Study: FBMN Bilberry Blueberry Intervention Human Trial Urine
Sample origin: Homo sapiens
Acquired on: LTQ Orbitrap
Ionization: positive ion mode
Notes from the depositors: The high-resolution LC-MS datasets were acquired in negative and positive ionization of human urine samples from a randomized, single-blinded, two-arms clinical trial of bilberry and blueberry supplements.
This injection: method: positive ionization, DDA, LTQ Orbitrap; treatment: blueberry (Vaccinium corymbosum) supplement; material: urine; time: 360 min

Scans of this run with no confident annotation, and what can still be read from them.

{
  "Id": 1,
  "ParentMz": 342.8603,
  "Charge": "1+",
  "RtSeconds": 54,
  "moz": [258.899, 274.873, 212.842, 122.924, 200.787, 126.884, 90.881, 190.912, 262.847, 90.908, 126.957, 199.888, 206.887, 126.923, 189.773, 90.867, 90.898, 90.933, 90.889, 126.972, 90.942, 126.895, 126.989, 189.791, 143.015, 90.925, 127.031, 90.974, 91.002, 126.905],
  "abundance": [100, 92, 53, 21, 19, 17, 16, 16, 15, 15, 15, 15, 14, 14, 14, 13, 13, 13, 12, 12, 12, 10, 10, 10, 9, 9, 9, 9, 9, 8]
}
Reads as inorganic or metal-containing ion. Estimated probability 0.65.

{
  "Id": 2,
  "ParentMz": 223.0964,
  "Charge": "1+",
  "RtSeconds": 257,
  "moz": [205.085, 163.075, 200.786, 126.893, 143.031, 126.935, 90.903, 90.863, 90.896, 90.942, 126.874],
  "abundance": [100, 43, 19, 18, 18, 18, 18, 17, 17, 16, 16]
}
Ion formula C12H15O4+; adduct and structure open. Some main peaks are unassigned, so the spectrum may be mixed.

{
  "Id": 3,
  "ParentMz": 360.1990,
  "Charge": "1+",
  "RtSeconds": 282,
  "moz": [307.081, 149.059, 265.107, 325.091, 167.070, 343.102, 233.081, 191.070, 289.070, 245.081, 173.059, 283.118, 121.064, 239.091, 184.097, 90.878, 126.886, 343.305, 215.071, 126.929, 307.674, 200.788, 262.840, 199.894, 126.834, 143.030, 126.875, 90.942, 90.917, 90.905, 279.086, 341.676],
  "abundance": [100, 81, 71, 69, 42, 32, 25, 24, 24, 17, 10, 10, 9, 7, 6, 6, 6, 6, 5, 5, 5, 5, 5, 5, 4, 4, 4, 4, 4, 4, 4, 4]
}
No confident formula. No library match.
